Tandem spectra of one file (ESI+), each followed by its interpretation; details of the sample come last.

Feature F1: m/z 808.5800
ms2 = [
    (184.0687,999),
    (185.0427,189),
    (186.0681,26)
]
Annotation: Tentative composition C46H81NO8P+. What was isolated is the M+2 isotope of that ion. RT 17.5 min.

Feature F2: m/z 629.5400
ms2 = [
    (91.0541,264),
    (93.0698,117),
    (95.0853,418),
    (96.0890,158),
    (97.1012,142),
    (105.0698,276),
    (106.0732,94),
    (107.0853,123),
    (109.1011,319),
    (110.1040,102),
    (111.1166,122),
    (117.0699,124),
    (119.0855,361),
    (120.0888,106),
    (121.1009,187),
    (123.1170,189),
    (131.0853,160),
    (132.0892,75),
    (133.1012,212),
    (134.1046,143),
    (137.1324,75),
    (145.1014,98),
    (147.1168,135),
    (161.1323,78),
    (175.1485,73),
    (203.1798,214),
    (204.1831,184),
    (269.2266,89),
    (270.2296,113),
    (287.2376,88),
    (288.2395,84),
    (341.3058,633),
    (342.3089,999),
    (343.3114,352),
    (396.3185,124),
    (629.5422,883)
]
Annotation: Low-mass fragments fit 161.1323 C12H17+, 147.1168 C11H15+, 145.1014 C11H13+, 137.1324 C10H17+, 133.1012 C10H13+, 131.0853 C10H11+, 123.1170 C9H15+, 121.1009 C9H13+, 119.0855 C9H11+, 117.0699 C9H9+, 111.1166 C8H15+, 109.1011 C8H13+, 107.0853 C8H11+, 105.0698 C8H9+, 97.1012 C7H13+, 95.0853 C7H11+, 93.0698 C7H9+, 91.0541 C7H7+. Often a marker: 91.0541 (benzyl or tropylium); isomers are possible. RT 17.1 min.

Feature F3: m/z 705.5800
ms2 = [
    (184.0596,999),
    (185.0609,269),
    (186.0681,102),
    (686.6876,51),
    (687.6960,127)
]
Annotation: Tentative composition C40H82O7P+. A better scan would help confirm this. RT 18.4 min.

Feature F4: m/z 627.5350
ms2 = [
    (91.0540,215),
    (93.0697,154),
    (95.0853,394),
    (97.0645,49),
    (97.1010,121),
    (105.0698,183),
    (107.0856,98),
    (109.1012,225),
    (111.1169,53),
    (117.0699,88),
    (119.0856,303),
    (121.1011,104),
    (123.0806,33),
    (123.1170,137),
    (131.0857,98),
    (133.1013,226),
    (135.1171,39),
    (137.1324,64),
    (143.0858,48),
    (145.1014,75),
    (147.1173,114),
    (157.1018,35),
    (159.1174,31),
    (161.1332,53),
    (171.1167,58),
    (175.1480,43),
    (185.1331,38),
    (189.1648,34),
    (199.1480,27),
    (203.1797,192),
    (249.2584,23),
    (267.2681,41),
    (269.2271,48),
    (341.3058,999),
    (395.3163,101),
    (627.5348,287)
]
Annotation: Tentative composition C41H71O4+. RT 17.3 min.
Peak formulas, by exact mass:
  627.5348 C41H71O4+ precursor
  395.3163 C24H43O4+
  341.3058 C21H41O3+
  269.2271 C20H29+
  267.2681 C18H35O+
  203.1797 C15H23+
  175.1480 C13H19+
  171.1167 C13H15+
  161.1332 C12H17+
  147.1173 C11H15+
  145.1014 C11H13+
  143.0858 C11H11+
  137.1324 C10H17+
  133.1013 C10H13+
  131.0857 C10H11+
  123.1170 C9H15+
  121.1011 C9H13+
  119.0856 C9H11+
  117.0699 C9H9+
  111.1169 C8H15+
  109.1012 C8H13+
  107.0856 C8H11+
  105.0698 C8H9+
  97.1010 C7H13+
  97.0645 C6H9O+
  95.0853 C7H11+
  93.0697 C7H9+
  91.0540 C7H7+

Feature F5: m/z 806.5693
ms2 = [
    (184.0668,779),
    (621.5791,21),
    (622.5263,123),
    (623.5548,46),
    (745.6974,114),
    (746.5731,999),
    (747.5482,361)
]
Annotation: Tentative composition C46H81NO8P+. RT 17.6 min.

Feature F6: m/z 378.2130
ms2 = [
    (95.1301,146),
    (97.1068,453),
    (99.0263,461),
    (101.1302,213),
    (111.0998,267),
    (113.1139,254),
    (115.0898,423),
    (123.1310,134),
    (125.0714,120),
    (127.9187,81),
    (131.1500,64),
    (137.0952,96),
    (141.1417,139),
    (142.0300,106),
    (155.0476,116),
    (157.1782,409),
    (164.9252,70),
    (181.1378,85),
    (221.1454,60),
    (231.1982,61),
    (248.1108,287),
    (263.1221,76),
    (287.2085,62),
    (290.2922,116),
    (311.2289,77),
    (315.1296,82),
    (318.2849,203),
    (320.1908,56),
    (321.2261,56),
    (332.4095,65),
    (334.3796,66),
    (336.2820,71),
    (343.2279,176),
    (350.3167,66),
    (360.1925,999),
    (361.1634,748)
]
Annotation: Low-mass fragments fit 125.0714 C6H9N2O+. RT 17.9 min.

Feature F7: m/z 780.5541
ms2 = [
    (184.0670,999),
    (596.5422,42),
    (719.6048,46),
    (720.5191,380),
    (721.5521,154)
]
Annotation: Tentative composition C44H79NO8P+. A better scan would help confirm this. Some main peaks are unassigned, so the spectrum may be mixed. RT 17.3 min.

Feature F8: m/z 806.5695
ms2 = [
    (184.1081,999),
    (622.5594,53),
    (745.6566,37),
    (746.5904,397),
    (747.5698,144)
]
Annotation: Tentative composition C46H81NO8P+. A better scan would help confirm this. RT 18.0 min.

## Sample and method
MS platform: LTQ Velos ETD
Run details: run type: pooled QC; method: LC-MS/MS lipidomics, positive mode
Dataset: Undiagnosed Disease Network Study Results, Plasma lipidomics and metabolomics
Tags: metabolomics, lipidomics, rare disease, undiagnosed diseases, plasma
